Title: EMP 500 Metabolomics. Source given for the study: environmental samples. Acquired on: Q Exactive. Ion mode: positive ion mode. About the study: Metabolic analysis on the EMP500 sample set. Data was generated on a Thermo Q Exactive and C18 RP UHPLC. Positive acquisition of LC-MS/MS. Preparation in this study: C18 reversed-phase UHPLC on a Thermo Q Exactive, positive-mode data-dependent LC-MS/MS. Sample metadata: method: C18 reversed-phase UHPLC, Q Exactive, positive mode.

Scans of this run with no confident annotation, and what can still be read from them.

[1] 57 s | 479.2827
vs >50% at m/z 251.1365 [C11H20N2NaO3+].
m 5-20% at m/z 70.0654 [C4H8N+], 86.0965 [C5H12N+], 120.0808 [C8H10N+], 138.0526 [C5H9NNaO2+], 154.0840 [C6H13NNaO2+], 188.0707 [C11H10NO2+], 203.1024 [C8H15N2O4+], 252.1396.
w <5% at m/z 72.0811, 115.0863, 116.0706, 129.1021, 136.0758, 165.1017, 187.1077, 217.1186 [C9H17N2O4+], 229.1551.
Assignment: Ion formula C22H40N4NaO6+; adduct and structure open. This scan alone may not settle the call. (p = 0.92)

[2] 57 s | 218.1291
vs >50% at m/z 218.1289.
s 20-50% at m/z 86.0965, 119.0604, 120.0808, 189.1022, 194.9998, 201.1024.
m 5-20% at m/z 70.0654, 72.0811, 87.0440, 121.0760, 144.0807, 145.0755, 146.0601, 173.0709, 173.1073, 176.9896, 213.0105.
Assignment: Tentative formulas, best first: C12H16N3O+, score 0.77. The first would be C12H15N3O as [M+H]+. If C12H16N3O+: fragments: 201.1024 C12H13N2O+, 189.1022 C11H13N2O+, 173.1073 C11H13N2+, 173.0709 C10H9N2O+, 146.0601 C9H8NO+, 145.0755 C9H9N2+, 144.0807 C10H10N+, 121.0760 C7H9N2+, 120.0808 C8H10N+, 119.0604 C7H7N2+, 86.0965 C5H12N+, 72.0811 C4H10N+, 70.0654 C4H8N+. Precursor loses NH3 to 201.1024, CH3NO to 173.1073, C2H7N to 173.0709.

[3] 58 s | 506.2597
vs >50% at m/z 70.0654 [C4H8N+], 244.1290 [C10H18N3O4+].
s 20-50% at m/z 72.0810 [C4H10N+], 86.0964 [C5H12N+], 147.0764 [C5H11N2O3+], 188.0707 [C11H10NO2+].
m 5-20% at m/z 116.0706 [C5H10NO2+], 120.0808 [C8H10N+], 129.1022 [C6H13N2O+], 136.0759 [C8H10NO+], 205.0976 [C11H13N2O2+], 229.1550 [C11H21N2O3+], 230.1137 [C9H16N3O4+], 233.1265, 244.1647 [C11H22N3O3+], 245.1135 [C10H17N2O5+], 279.1341 [C14H19N2O4+], 506.2622 [C24H36N5O7+ precursor].
Assignment: Ion formula probably C24H36N5O7+. (p = 0.85)

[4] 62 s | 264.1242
vs >50% at m/z 128.0706 [C6H10NO2+ loss of C8H8O2].
s 20-50% at m/z 70.0654 [C4H8N+ loss of C10H10O4], 86.0965 [C5H12N+ loss of C9H6O4], 264.1233 [C14H18NO4+ precursor].
m 5-20% at m/z 84.0445 [C4H6NO+ loss of C10H12O3], 87.0998, 100.0757 [C5H10NO+ loss of C9H8O3], 132.1018 [C6H14NO2+ loss of C8H4O2], 144.1020 [C7H14NO2+ loss of C7H4O2], 218.1185 [C13H16NO2+ loss of CH2O2].
w <5% at m/z 71.0687, 72.0810 [C4H10N+ loss of C10H8O4], 98.0965 [C6H12N+ loss of C8H6O4], 110.0715, 133.0319, 133.1058, 134.1067, 150.0584.
Assignment: Ion formula probably C14H18NO4+. This scan alone may not settle the call. (p = 0.67)

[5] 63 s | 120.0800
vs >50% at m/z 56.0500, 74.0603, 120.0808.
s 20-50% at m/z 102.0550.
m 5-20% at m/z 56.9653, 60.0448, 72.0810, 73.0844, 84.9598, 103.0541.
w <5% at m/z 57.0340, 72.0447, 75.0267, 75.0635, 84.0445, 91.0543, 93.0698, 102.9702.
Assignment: Ion formula C8H10N+; adduct and structure open. Some main peaks are unassigned, so the spectrum may be mixed.

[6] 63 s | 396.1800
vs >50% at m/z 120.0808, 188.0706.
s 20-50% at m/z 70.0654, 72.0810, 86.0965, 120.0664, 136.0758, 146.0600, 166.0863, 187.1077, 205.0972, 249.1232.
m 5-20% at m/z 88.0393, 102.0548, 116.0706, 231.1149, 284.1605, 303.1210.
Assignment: Tentative formulas, best first: C15H30N3O7S+, score 0.13. By mass alone: 136.0758 C8H10NO+, 120.0808 C8H10N+, 116.0706 C5H10NO2+, 102.0548 C4H8NO2+, 88.0393 C3H6NO2+, 86.0965 C5H12N+, 72.0810 C4H10N+, 70.0654 C4H8N+.

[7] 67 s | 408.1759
vs >50% at m/z 116.0706 [C5H10NO2+], 136.0757 [C8H10NO+].
s 20-50% at m/z 70.0654 [C4H8N+], 72.0810 [C4H10N+], 265.1177 [C13H17N2O4+ loss of C6H9NO3].
m 5-20% at m/z 84.0445 [C4H6NO+], 86.0965 [C5H12N+], 98.0600 [C5H8NO+], 102.0549 [C4H8NO2+], 120.0809 [C8H10N+], 126.0549 [C6H8NO2+], 188.0703 [C11H10NO2+], 195.1122 [C10H15N2O2+], 213.1230 [C10H17N2O3+ loss of C9H9NO4], 215.1391 [C10H19N2O3+ loss of C9H7NO4], 247.1070 [C13H15N2O3+ loss of C6H11NO4], 293.1121 [C14H17N2O5+ loss of C5H9NO2], 312.1910.
Assignment: Tentatively Glu-Tyr-Pro, NC(CCC(=O)O)C(=O)NC(Cc1ccc(O)cc1)C(=O)N1CCCC1C(=O)O or a related isomer (C19H25N3O7, [M+H]+). Class: Carboxylic acids and derivatives. (p = 0.59).
Ranked candidates for C19H25N3O7 [M+H]+: Glu-Tyr-Pro, NC(CCC(=O)O)C(=O)NC(Cc1ccc(O)cc1)C(=O)N1CCCC1C(=O)O: 0.59; other: 0.41

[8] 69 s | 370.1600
vs >50% at m/z 70.0654 [C4H8N+], 370.1584 [C14H25N3NaO7+ precursor].
s 20-50% at m/z 127.0866 [C6H11N2O+], 187.1077 [C8H15N2O3+ loss of C6H10NNaO4], 237.1207 [C10H18N2NaO3+ loss of C4H7NO4], 283.1260 [C11H20N2NaO5+ loss of C3H5NO2].
m 5-20% at m/z 72.0810 [C4H10N+], 86.0965 [C5H12N+], 89.0597 [C4H9O2+], 110.0714 [C5H8N3+], 133.0858 [C6H13O3+], 155.0816 [C7H11N2O2+], 156.0757, 167.0815 [C8H11N2O2+], 170.0425 [C5H9NNaO4+], 215.1391 [C10H19N2O3+ loss of C4H6NNaO4], 265.1149 [C11H18N2NaO4+ loss of C3H7NO3], 352.1478 [C14H23N3NaO6+ loss of H2O].
Assignment: Ion formula probably C14H25N3NaO7+. (p = 0.72)

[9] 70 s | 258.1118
vs >50% at m/z 186.0912 [C12H12NO+ loss of C3H4O2], 258.1123 [C15H16NO3+ precursor].
s 20-50% at m/z 70.0654 [C4H8N+ loss of C11H8O3], 86.0965, 104.1069, 214.0862 [C13H12NO2+ loss of C2H4O].
m 5-20% at m/z 61.0110, 72.0810 [C4H10N+ loss of C11H6O3], 84.0444 [C4H6NO+ loss of C11H10O2], 84.0808 [C5H10N+ loss of C10H6O3], 98.0966, 116.0705 [C5H10NO2+ loss of C10H6O], 120.0808 [C8H10N+ loss of C7H6O3], 129.1022, 146.0809, 156.0768, 168.0807 [C12H10N+ loss of C3H6O3], 178.0091.
Assignment: Ion C15H16NO3+, likely [M+H]+ of C15H15NO3; structure open. (p = 0.72)

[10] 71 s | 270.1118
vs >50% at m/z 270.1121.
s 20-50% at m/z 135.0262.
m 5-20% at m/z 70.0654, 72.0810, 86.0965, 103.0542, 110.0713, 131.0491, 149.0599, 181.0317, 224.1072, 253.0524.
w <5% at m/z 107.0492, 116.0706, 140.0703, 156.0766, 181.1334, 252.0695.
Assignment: Precursor loses CH2O2 to 224.1072. By mass alone: 116.0706 C5H10NO2+, 107.0492 C7H7O+, 103.0542 C8H7+, 86.0965 C5H12N+, 72.0810 C4H10N+, 70.0654 C4H8N+.

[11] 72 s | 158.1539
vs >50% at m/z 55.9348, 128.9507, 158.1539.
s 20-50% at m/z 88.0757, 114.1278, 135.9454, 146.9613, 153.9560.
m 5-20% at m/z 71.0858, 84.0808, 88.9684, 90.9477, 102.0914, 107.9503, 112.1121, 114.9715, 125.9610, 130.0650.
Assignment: Ion formula probably C9H20NO+. Some main peaks are unassigned, so the spectrum may be mixed.

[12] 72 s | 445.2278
vs >50% at m/z 70.0654 [C4H8N+].
s 20-50% at m/z 86.0965 [C5H12N+], 203.1025 [C8H15N2O4+], 217.1185 [C9H17N2O4+], 229.1547 [C11H21N2O3+], 231.0974 [C9H15N2O5+], 245.1129 [C10H17N2O5+].
m 5-20% at m/z 72.0810 [C4H10N+], 173.1285 [C8H17N2O2+], 187.1441 [C9H19N2O2+], 201.1234 [C9H17N2O3+], 213.0871 [C9H13N2O4+], 215.1392 [C10H19N2O3+].
w <5% at m/z 71.0687, 74.0603 [C3H8NO+], 116.0704 [C5H10NO2+], 155.0816 [C7H11N2O2+], 185.0924 [C8H13N2O3+].
Assignment: Ion formula probably C19H33N4O8+. (p = 0.76)

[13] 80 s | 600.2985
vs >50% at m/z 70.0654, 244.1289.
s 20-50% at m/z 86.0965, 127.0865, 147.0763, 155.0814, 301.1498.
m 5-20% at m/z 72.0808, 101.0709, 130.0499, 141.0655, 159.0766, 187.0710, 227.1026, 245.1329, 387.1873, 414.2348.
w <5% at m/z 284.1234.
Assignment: By mass alone: 159.0766 C6H11N2O3+, 155.0814 C7H11N2O2+, 147.0763 C5H11N2O3+, 141.0655 C6H9N2O2+, 130.0499 C5H8NO3+, 127.0865 C6H11N2O+, 101.0709 C4H9N2O+, 86.0965 C5H12N+, 72.0808 C4H10N+, 70.0654 C4H8N+.

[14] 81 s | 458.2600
vs >50% at m/z 70.0654 [C4H8N+].
s 20-50% at m/z 86.0964 [C5H12N+], 217.1183 [C9H17N2O4+], 229.1545 [C11H21N2O3+], 245.1127 [C10H17N2O5+].
m 5-20% at m/z 72.0809 [C4H10N+], 74.0602 [C3H8NO+], 119.0815 [C4H11N2O2+], 173.0921 [C7H13N2O3+], 201.1230 [C9H17N2O3+], 230.1133 [C9H16N3O4+], 231.0974 [C9H15N2O5+].
w <5% at m/z 116.0705 [C5H10NO2+], 185.0919 [C8H13N2O3+], 187.1072 [C8H15N2O3+], 213.0869 [C9H13N2O4+], 244.1293 [C10H18N3O4+], 246.1158.
Assignment: Ion formula probably C20H36N5O7+. (p = 0.73)

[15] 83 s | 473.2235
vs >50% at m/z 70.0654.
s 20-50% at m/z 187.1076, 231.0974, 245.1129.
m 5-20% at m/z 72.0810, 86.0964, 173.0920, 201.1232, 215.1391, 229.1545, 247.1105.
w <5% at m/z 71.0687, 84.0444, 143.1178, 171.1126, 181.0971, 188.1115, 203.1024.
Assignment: Tentative formulas, best first: C20H33N4O9+, score 0.15. By mass alone: 173.0920 C7H13N2O3+, 86.0964 C5H12N+, 72.0810 C4H10N+, 70.0654 C4H8N+.
